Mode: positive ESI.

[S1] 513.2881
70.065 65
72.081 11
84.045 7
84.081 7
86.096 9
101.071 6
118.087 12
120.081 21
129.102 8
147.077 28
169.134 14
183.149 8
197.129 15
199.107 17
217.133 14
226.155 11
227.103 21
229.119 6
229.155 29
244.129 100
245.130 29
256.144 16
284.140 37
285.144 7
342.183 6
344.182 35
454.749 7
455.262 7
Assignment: Fragments with one fitting formula: 169.134 C9H17N2O+, 129.102 C6H13N2O+, 118.087 C5H12NO2+, 101.071 C4H9N2O+, 86.096 C5H12N+, 84.081 C5H10N+, 84.045 C4H6NO+, 72.081 C4H10N+, 70.065 C4H8N+. Eluted at 4.7 min.

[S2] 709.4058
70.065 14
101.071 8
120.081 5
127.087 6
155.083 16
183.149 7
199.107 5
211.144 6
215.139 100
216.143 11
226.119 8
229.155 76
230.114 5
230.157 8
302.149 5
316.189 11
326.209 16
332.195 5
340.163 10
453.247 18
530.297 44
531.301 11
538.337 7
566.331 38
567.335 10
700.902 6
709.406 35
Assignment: Fragments with one fitting formula: 101.071 C4H9N2O+, 70.065 C4H8N+. Eluted at 4.7 min.

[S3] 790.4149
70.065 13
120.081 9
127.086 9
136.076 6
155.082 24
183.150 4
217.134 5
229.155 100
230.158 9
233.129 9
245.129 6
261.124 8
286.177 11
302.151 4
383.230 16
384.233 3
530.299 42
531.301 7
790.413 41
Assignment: Likely CCC(C)C(NC(=O)C1CCCN1C(=O)CNC(=O)C1CCCN1C(=O)C(Cc1ccccc1)NC(=O)C1CCCN1C(=O)C(N)Cc1ccc(O)cc1)C(=O)O or a close isomer (C41H55N7O9, [M+H]+). Eluted at 4.7 min.
Candidates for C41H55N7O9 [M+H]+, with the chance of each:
  CCC(C)C(NC(=O)C1CCCN1C(=O)CNC(=O)C1CCCN1C(=O)C(Cc1ccccc1)NC(=O)C1CCCN1C(=O)C(N)Cc1ccc(O)cc1)C(=O)O, p=72%
  something else, p=28%
Assigned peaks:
  790.413: C41H56N7O9+ (precursor)
  261.124: C14H17N2O3+
  245.129: C14H17N2O2+
  233.129: C13H17N2O2+
  229.155: C11H21N2O3+
  217.134: C13H17N2O+
  155.082: C7H11N2O2+
  136.076: C8H10NO+
  127.086: C6H11N2O+
  70.065: C4H8N+

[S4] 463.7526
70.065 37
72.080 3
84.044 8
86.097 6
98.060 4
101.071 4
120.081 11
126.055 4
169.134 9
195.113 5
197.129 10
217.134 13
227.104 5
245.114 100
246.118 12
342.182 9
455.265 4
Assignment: Fragments with one fitting formula: 169.134 C9H17N2O+, 86.097 C5H12N+, 84.044 C4H6NO+, 70.065 C4H8N+. Eluted at 4.7 min.

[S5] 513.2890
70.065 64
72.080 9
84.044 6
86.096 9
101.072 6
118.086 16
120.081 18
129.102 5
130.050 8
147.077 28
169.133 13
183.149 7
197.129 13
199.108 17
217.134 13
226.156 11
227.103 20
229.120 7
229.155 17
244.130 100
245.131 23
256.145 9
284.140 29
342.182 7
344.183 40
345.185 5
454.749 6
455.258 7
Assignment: Fragments with one fitting formula: 130.050 C5H8NO3+, 118.086 C5H12NO2+, 101.072 C4H9N2O+, 86.096 C5H12N+, 84.044 C4H6NO+, 72.080 C4H10N+, 70.065 C4H8N+. Eluted at 4.7 min.

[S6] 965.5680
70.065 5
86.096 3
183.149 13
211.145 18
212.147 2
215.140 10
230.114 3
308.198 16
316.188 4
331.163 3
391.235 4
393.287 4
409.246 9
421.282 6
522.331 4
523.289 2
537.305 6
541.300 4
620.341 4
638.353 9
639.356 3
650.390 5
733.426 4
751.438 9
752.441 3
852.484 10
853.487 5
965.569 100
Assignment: [M+H]+ of C45H76N10O13; a weak lead is CCC(C)C(N)C(=O)N1CCCC1C(=O)N1CCCC1C(=O)NC(CC(C)C)C(=O)NC(C(=O)NC(CCC(N)=O)C(=O)NC(C(=O)N1CCCC1C(=O)NC(C(=O)O)C(C)C)C(C)O)C(C)O or something close to it. Eluted at 4.7 min.
Candidates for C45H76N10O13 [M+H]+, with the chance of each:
  CCC(C)C(N)C(=O)N1CCCC1C(=O)N1CCCC1C(=O)NC(CC(C)C)C(=O)NC(C(=O)NC(CCC(N)=O)C(=O)NC(C(=O)N1CCCC1C(=O)NC(C(=O)O)C(C)C)C(C)O)C(C)O, p=52%
  something else, p=48%
Assigned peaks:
  965.569: C45H77N10O13+ (precursor)
  215.140: C10H19N2O3+
  86.096: C5H12N+
  70.065: C4H8N+

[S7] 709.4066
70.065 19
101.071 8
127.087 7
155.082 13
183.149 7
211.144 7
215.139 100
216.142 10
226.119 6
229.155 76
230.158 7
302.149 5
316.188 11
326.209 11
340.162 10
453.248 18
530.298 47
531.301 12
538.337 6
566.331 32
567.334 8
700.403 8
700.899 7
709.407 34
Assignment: Fragments with one fitting formula: 127.087 C6H11N2O+, 101.071 C4H9N2O+, 70.065 C4H8N+. Eluted at 4.7 min.

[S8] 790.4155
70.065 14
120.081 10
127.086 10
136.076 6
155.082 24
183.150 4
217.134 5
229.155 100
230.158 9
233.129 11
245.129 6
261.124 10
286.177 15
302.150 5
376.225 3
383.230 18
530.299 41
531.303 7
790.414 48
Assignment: Likely CCC(C)C(NC(=O)C1CCCN1C(=O)CNC(=O)C1CCCN1C(=O)C(Cc1ccccc1)NC(=O)C1CCCN1C(=O)C(N)Cc1ccc(O)cc1)C(=O)O or a close isomer (C41H55N7O9, [M+H]+). Eluted at 4.7 min.
Candidates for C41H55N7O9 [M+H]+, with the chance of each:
  CCC(C)C(NC(=O)C1CCCN1C(=O)CNC(=O)C1CCCN1C(=O)C(Cc1ccccc1)NC(=O)C1CCCN1C(=O)C(N)Cc1ccc(O)cc1)C(=O)O, p=72%
  something else, p=28%
Assigned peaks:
  790.414: C41H56N7O9+ (precursor)
  302.150: C16H20N3O3+
  261.124: C14H17N2O3+
  245.129: C14H17N2O2+
  233.129: C13H17N2O2+
  229.155: C11H21N2O3+
  217.134: C13H17N2O+
  155.082: C7H11N2O2+
  136.076: C8H10NO+
  127.086: C6H11N2O+
  70.065: C4H8N+

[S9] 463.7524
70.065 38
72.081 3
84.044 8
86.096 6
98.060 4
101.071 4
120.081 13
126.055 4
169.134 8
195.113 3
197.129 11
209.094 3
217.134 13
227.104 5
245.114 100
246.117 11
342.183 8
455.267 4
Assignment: Fragments with one fitting formula: 169.134 C9H17N2O+, 86.096 C5H12N+, 84.044 C4H6NO+, 70.065 C4H8N+. Eluted at 4.7 min.

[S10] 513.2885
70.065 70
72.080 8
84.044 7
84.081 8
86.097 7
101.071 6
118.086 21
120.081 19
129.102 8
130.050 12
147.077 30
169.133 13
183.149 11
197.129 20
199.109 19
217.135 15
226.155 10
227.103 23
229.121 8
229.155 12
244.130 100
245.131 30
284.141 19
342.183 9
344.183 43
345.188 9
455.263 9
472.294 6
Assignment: Best ion formula, uncertain: C27H38N5O5+. What was isolated is the M+1 isotope of that ion. Eluted at 4.7 min.

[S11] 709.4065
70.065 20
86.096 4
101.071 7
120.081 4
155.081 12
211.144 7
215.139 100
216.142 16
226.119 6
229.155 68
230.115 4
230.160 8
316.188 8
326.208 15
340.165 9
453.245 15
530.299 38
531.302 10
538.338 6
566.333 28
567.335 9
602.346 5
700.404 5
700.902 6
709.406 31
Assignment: Fragments with one fitting formula: 101.071 C4H9N2O+, 70.065 C4H8N+. Eluted at 4.7 min.

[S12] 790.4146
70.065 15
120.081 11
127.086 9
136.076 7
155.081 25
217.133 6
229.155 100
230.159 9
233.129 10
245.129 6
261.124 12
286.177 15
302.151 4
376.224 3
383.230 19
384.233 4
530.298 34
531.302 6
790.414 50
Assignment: Likely CCC(C)C(NC(=O)C1CCCN1C(=O)CNC(=O)C1CCCN1C(=O)C(Cc1ccccc1)NC(=O)C1CCCN1C(=O)C(N)Cc1ccc(O)cc1)C(=O)O or a close isomer (C41H55N7O9, [M+H]+). Eluted at 4.7 min.
Candidates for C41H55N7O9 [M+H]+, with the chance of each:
  CCC(C)C(NC(=O)C1CCCN1C(=O)CNC(=O)C1CCCN1C(=O)C(Cc1ccccc1)NC(=O)C1CCCN1C(=O)C(N)Cc1ccc(O)cc1)C(=O)O, p=72%
  something else, p=28%
Assigned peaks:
  790.414: C41H56N7O9+ (precursor)
  261.124: C14H17N2O3+
  245.129: C14H17N2O2+
  233.129: C13H17N2O2+
  229.155: C11H21N2O3+
  217.133: C13H17N2O+
  155.081: C7H11N2O2+
  136.076: C8H10NO+
  127.086: C6H11N2O+
  70.065: C4H8N+

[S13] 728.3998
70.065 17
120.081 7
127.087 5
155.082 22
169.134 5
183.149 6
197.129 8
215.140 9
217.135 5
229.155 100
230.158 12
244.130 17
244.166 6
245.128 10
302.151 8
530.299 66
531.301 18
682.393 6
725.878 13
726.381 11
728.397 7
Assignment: Best ion formula, uncertain: C36H54N7O9+. Eluted at 4.7 min.
Assigned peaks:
  728.397: C36H54N7O9+ (precursor)
  682.393: C35H52N7O7+
  245.128: C14H17N2O2+
  244.166: C11H22N3O3+
  229.155: C11H21N2O3+
  215.140: C10H19N2O3+
  197.129: C10H17N2O2+
  169.134: C9H17N2O+
  155.082: C7H11N2O2+
  127.087: C6H11N2O+
  70.065: C4H8N+

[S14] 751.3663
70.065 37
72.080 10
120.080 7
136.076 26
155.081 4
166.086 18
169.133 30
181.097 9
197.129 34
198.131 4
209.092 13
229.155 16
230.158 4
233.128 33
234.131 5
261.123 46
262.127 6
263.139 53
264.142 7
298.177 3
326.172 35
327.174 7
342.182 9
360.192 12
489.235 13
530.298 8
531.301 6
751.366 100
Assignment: Likely CC(C)C(NC(=O)C1CCCN1C(=O)C(N)Cc1ccc(O)cc1)C(=O)NC(CCC(=O)O)C(=O)N1CCCC1C(=O)NC(Cc1ccccc1)C(=O)O or a close isomer (C38H50N6O10, [M+H]+). Eluted at 4.8 min.
Candidates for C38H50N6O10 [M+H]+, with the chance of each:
  CC(C)C(NC(=O)C1CCCN1C(=O)C(N)Cc1ccc(O)cc1)C(=O)NC(CCC(=O)O)C(=O)N1CCCC1C(=O)NC(Cc1ccccc1)C(=O)O, p=72%
  CC(C)C(NC(=O)C(N)Cc1ccc(O)cc1)C(=O)N1CCCC1C(=O)NC(CCC(=O)O)C(=O)N1CCCC1C(=O)NC(Cc1ccccc1)C(=O)O, p=4%
  something else, p=24%
Assigned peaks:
  751.366: C38H51N6O10+ (precursor)
  326.172: C15H24N3O5+
  298.177: C14H24N3O4+
  263.139: C14H19N2O3+
  261.123: C14H17N2O3+
  233.128: C13H17N2O2+
  229.155: C11H21N2O3+
  209.092: C10H13N2O3+
  197.129: C10H17N2O2+
  181.097: C9H13N2O2+
  169.133: C9H17N2O+
  166.086: C9H12NO2+
  155.081: C7H11N2O2+
  136.076: C8H10NO+
  72.080: C4H10N+
  70.065: C4H8N+

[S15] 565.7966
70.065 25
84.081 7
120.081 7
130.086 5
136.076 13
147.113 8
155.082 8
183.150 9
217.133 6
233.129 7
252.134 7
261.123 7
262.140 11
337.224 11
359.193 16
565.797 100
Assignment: Fragments with one fitting formula: 136.076 C8H10NO+, 84.081 C5H10N+, 70.065 C4H8N+. Eluted at 4.8 min.

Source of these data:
Sample origin: Burkholderia
MS platform: impact
This injection: strain: Burkholderia multivorans CF-2; extract: solid-phase extraction; medium: LB; time: 48 h
Dataset: Burkholderia trimethoprim LB
Tags: Burkholderia, Trimethoprim
